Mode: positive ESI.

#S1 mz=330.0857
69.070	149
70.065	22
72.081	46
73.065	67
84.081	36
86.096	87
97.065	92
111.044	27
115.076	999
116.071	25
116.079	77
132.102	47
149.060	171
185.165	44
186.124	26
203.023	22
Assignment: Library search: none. Candidate ion formulas, none certain: C10H20NO9S+ 0.37. By mass alone: 115.076 C6H11O2+, 97.065 C6H9O+, 86.096 C5H12N+, 73.065 C4H9O+, 69.070 C5H9+. Elutes at 0.8 min.

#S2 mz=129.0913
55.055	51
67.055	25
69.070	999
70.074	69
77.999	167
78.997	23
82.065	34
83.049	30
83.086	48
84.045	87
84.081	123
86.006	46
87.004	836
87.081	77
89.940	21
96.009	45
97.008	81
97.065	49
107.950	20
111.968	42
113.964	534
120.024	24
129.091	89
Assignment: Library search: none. No formula scored well. Neutral losses: C2H4O2 to 69.070. By mass alone: 87.081 C5H11O+, 84.081 C5H10N+, 84.045 C4H6NO+, 69.070 C5H9+, 55.055 C4H7+. Elutes at 2.3 min.

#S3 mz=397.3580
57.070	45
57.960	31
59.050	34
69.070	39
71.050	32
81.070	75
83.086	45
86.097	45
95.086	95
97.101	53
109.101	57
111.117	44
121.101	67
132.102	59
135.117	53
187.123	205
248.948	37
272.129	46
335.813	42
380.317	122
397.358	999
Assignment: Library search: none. No formula scored well. By mass alone: 135.117 C10H15+, 132.102 C6H14NO2+, 121.101 C9H13+, 111.117 C8H15+, 109.101 C8H13+, 97.101 C7H13+, 95.086 C7H11+, 86.097 C5H12N+, 83.086 C6H11+, 81.070 C6H9+, 71.050 C4H7O+, 69.070 C5H9+, 59.050 C3H7O+, 57.070 C4H9+. Possible markers: 86.097 (leucine or isoleucine immonium). Elutes at 7.0 min.

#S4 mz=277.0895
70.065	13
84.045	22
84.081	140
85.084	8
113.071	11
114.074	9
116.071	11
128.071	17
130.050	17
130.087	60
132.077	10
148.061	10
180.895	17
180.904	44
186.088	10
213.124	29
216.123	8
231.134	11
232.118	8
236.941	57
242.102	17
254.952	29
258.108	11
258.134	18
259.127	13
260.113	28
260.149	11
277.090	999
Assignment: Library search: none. No formula scored well. By mass alone: 148.061 C5H10NO4+, 130.087 C6H12NO2+, 130.050 C5H8NO3+, 128.071 C6H10NO2+, 116.071 C5H10NO2+, 113.071 C5H9N2O+, 84.081 C5H10N+, 84.045 C4H6NO+, 70.065 C4H8N+. Possible markers: 84.081 (lysine or pipecolate immonium), 84.045 (glutamate or glutamine fragment). Elutes at 0.3 min.

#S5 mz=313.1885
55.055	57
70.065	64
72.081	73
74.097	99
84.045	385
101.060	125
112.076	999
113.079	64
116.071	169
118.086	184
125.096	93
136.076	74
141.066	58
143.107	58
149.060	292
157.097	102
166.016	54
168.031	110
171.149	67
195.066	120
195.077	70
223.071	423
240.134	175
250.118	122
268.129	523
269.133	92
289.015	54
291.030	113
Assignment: C14H25N4O4+; most likely C14H24N4O4 as [M+H]+. No structure assigned. Confidence 0.75. Elutes at 1.0 min.
Peaks:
- 268.129 C12H18N3O4+ (loss of C2H7N)
- 250.118 C12H16N3O3+ (loss of C2H9NO)
- 240.134 C11H18N3O3+ (loss of C3H7NO)
- 195.077 C9H11N2O3+
- 195.066 C10H11O4+
- 171.149 C9H19N2O+
- 157.097 C7H13N2O2+
- 149.060 C9H9O2+
- 143.107 C8H15O2+
- 141.066 C6H9N2O2+
- 136.076 C8H10NO+
- 125.096 C8H13O+
- 118.086 C5H12NO2+
- 116.071 C5H10NO2+
- 112.076 C6H10NO+
- 101.060 C5H9O2+
- 84.045 C4H6NO+
- 74.097 C4H12N+
- 72.081 C4H10N+
- 70.065 C4H8N+
- 55.055 C4H7+
Possible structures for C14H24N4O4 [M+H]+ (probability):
- CCNC(=O)CCC1NC(=O)C(CCC(=O)NCC)NC1=O: 26%
- none of these: 74%

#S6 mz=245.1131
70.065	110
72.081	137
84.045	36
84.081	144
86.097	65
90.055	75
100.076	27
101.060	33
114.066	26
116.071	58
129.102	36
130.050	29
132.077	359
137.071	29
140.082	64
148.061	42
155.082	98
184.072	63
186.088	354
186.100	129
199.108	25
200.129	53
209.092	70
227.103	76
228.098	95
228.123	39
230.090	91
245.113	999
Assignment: The ion is C10H17N2O5+. Likely class: Carboxylic acids and derivatives. Confidence 0.98. Elutes at 0.3 min.
Peaks:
- 245.113 precursor
- 230.090 C9H14N2O5+•
- 227.103 C10H15N2O4+ (loss of H2O)
- 209.092 C10H13N2O3+ (loss of 2 H2O)
- 199.108 C9H15N2O3+ (loss of CH2O2)
- 155.082 C7H11N2O2+ (loss of C3H6O3)
- 148.061 C5H10NO4+ (loss of C5H7NO)
- 137.071 C7H9N2O+
- 130.050 C5H8NO3+
- 129.102 C6H13N2O+
- 116.071 C5H10NO2+
- 101.060 C5H9O2+
- 100.076 C5H10NO+
- 90.055 C3H8NO2+
- 86.097 C5H12N+
- 84.081 C5H10N+
- 84.045 C4H6NO+
- 72.081 C4H10N+
- 70.065 C4H8N+

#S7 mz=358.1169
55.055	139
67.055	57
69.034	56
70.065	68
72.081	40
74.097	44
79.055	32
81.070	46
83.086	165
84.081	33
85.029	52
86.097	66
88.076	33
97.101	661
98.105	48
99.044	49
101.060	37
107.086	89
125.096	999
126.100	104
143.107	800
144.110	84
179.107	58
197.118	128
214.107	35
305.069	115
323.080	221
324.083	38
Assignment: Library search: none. Candidate ion formulas, none certain: C12H24NO9S+ 0.57. Under C12H24NO9S+: fragments: 323.080 C12H19O8S+, 305.069 C12H17O7S+, 197.118 C11H17O3+, 179.107 C11H15O2+, 143.107 C8H15O2+, 125.096 C8H13O+, 107.086 C8H11+, 99.044 C5H7O2+, 97.101 C7H13+, 86.097 C5H12N+, 85.029 C4H5O2+, 83.086 C6H11+, 81.070 C6H9+, 74.097 C4H12N+, 72.081 C4H10N+, 70.065 C4H8N+, 69.034 C4H5O+, 67.055 C5H7+, 55.055 C4H7+. Neutral losses: H2O + NH3 to 323.080. Elutes at 2.4 min.

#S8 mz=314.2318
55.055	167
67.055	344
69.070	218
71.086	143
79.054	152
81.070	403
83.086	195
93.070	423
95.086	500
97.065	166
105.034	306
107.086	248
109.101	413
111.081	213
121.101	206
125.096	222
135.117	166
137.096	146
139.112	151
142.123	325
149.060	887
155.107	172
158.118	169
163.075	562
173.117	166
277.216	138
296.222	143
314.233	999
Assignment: Tentative composition C17H32NO4+. Confidence 0.59. Elutes at 4.1 min.
Peaks:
- 314.233 precursor
- 296.222 C17H30NO3+ (loss of H2O)
- 173.117 C9H17O3+
- 163.075 C10H11O2+
- 158.118 C8H16NO2+
- 155.107 C9H15O2+
- 149.060 C9H9O2+
- 142.123 C8H16NO+
- 139.112 C9H15O+
- 137.096 C9H13O+
- 135.117 C10H15+
- 125.096 C8H13O+
- 121.101 C9H13+
- 111.081 C7H11O+
- 109.101 C8H13+
- 107.086 C8H11+
- 105.034 C7H5O+
- 97.065 C6H9O+
- 95.086 C7H11+
- 93.070 C7H9+
- 83.086 C6H11+
- 81.070 C6H9+
- 79.054 C6H7+
- 71.086 C5H11+
- 69.070 C5H9+
- 67.055 C5H7+
- 55.055 C4H7+

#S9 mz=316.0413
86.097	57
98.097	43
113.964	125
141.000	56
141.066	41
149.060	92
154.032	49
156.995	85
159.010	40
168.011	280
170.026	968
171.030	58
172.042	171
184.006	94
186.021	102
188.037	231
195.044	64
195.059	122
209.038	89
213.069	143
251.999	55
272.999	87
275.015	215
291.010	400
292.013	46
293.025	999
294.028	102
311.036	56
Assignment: Probably not a sample metabolite as such: iron adduct ion, FeC18H14NO+. Confidence 0.64. Elutes at 0.9 min.

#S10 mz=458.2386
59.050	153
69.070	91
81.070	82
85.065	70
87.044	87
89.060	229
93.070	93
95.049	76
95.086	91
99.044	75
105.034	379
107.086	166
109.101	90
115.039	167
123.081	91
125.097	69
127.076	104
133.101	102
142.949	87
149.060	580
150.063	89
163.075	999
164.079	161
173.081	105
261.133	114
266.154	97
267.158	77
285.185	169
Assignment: C22H36NO9+; most likely C22H32O9 as [M+NH4]+. No structure assigned. Confidence 0.74. Elutes at 4.5 min.
Peaks:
- 285.185 C19H25O2+
- 261.133 C12H21O6+
- 173.081 C8H13O4+
- 163.075 C10H11O2+
- 149.060 C9H9O2+
- 133.101 C10H13+
- 127.076 C7H11O2+
- 125.097 C8H13O+
- 123.081 C8H11O+
- 115.039 C5H7O3+
- 109.101 C8H13+
- 107.086 C8H11+
- 105.034 C7H5O+
- 99.044 C5H7O2+
- 95.086 C7H11+
- 95.049 C6H7O+
- 93.070 C7H9+
- 89.060 C4H9O2+
- 87.044 C4H7O2+
- 85.065 C5H9O+
- 81.070 C6H9+
- 69.070 C5H9+
- 59.050 C3H7O+

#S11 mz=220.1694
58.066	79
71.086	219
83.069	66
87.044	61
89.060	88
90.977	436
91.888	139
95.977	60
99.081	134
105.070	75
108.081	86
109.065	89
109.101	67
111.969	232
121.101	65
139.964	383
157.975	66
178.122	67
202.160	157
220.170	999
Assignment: The ion is C14H22NO+. May be an in-source fragment. Elutes at 5.2 min.

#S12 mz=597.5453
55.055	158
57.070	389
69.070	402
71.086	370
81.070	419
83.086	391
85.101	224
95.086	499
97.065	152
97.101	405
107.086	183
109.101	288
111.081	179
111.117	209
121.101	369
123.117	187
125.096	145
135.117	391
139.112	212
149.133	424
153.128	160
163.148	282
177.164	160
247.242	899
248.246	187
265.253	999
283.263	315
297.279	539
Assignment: C37H73O5+; most likely C37H72O5 as [M+H]+. No structure assigned. Likely class: Fatty Acyls. Confidence 0.86. Elutes at 7.8 min.
Peaks:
- 297.279 C19H37O2+
- 283.263 C18H35O2+
- 265.253 C18H33O+
- 247.242 C18H31+
- 177.164 C13H21+
- 163.148 C12H19+
- 153.128 C10H17O+
- 149.133 C11H17+
- 139.112 C9H15O+
- 135.117 C10H15+
- 125.096 C8H13O+
- 123.117 C9H15+
- 121.101 C9H13+
- 111.117 C8H15+
- 111.081 C7H11O+
- 109.101 C8H13+
- 107.086 C8H11+
- 97.101 C7H13+
- 97.065 C6H9O+
- 95.086 C7H11+
- 85.101 C6H13+
- 83.086 C6H11+
- 81.070 C6H9+
- 71.086 C5H11+
- 69.070 C5H9+
- 57.070 C4H9+
- 55.055 C4H7+
Possible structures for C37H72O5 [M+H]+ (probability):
- (18-methoxy-18-oxooctadecan-7-yl) 12-hydroxyoctadecanoate, CCCCCCC(O)CCCCCCCCCCC(=O)OC(CCCCCC)CCCCCCCCCCC(=O)OC: 26%
- none of these: 74%

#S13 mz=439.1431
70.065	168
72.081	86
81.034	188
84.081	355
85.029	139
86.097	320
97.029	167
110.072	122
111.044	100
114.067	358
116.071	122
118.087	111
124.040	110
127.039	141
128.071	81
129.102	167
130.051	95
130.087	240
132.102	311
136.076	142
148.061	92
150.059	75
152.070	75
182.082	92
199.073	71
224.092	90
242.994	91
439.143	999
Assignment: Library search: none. Candidate ion formulas, none certain: C22H23N4O4S+ 0.10. By mass alone: 148.061 C5H10NO4+, 136.076 C8H10NO+, 132.102 C6H14NO2+, 130.087 C6H12NO2+, 130.051 C5H8NO3+, 129.102 C6H13N2O+, 128.071 C6H10NO2+, 127.039 C6H7O3+, 124.040 C6H6NO2+, 118.087 C5H12NO2+, 116.071 C5H10NO2+, 114.067 C4H8N3O+, 111.044 C6H7O2+, 110.072 C5H8N3+, 97.029 C5H5O2+, 86.097 C5H12N+, 85.029 C4H5O2+, 84.081 C5H10N+, 81.034 C5H5O+, 72.081 C4H10N+, 70.065 C4H8N+. Possible markers: 136.076 (tyrosine immonium), 110.072 (histidine immonium), 86.097 (leucine or isoleucine immonium). Elutes at 0.3 min.

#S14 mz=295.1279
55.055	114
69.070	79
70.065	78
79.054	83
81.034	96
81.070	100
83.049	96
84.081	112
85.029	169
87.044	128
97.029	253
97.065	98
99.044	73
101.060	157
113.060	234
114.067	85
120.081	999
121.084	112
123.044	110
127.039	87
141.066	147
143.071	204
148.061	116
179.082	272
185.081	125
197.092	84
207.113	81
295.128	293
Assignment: Tentative composition C14H19N2O5+. A better scan would help confirm this. Confidence 0.76. Elutes at 0.6 min.
Peaks:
- 295.128 precursor
- 207.113 C11H15N2O2+ (loss of C3H4O3)
- 197.092 C9H13N2O3+ (loss of C5H6O2)
- 185.081 C9H13O4+
- 179.082 C9H11N2O2+
- 148.061 C5H10NO4+
- 143.071 C7H11O3+
- 141.066 C6H9N2O2+
- 127.039 C6H7O3+
- 123.044 C7H7O2+
- 120.081 C8H10N+
- 113.060 C6H9O2+
- 101.060 C5H9O2+
- 99.044 C5H7O2+
- 97.065 C6H9O+
- 97.029 C5H5O2+
- 87.044 C4H7O2+
- 85.029 C4H5O2+
- 84.081 C5H10N+
- 83.049 C5H7O+
- 81.070 C6H9+
- 81.034 C5H5O+
- 79.054 C6H7+
- 70.065 C4H8N+
- 69.070 C5H9+
- 55.055 C4H7+

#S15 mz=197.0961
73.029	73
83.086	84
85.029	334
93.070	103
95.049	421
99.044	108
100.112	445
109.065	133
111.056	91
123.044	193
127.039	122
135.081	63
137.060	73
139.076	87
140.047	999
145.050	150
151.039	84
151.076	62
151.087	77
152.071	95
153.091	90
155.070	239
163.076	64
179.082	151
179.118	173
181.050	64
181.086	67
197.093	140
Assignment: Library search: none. No formula scored well. By mass alone: 100.112 C6H14N+. Elutes at 0.9 min.

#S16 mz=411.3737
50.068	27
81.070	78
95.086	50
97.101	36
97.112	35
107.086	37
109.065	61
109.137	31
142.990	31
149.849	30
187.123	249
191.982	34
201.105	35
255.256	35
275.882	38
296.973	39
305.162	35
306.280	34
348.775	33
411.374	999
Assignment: Tentative composition C28H47N2+. Elutes at 8.0 min.

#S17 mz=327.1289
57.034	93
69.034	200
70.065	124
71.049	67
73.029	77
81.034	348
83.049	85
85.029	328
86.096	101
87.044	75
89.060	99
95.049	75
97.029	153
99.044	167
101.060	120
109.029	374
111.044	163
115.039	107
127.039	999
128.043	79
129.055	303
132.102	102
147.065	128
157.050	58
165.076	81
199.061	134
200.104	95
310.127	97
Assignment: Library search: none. No formula scored well. Neutral losses: C6H12O6 to 147.065. By mass alone: 165.076 C6H13O5+, 147.065 C6H11O4+, 132.102 C6H14NO2+, 129.055 C6H9O3+, 127.039 C6H7O3+, 115.039 C5H7O3+, 111.044 C6H7O2+, 109.029 C6H5O2+, 101.060 C5H9O2+, 99.044 C5H7O2+, 97.029 C5H5O2+, 95.049 C6H7O+, 89.060 C4H9O2+, 87.044 C4H7O2+, 86.096 C5H12N+, 85.029 C4H5O2+, 83.049 C5H7O+, 81.034 C5H5O+, 73.029 C3H5O2+, 71.049 C4H7O+, 70.065 C4H8N+, 69.034 C4H5O+, 57.034 C3H5O+. Elutes at 0.4 min.

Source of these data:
Source: Homo sapiens
Acquired on: Q Exactive
Study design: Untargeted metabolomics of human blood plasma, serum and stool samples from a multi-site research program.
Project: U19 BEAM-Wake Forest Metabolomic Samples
Tags: Serum, Plasma, Fecal
Accession: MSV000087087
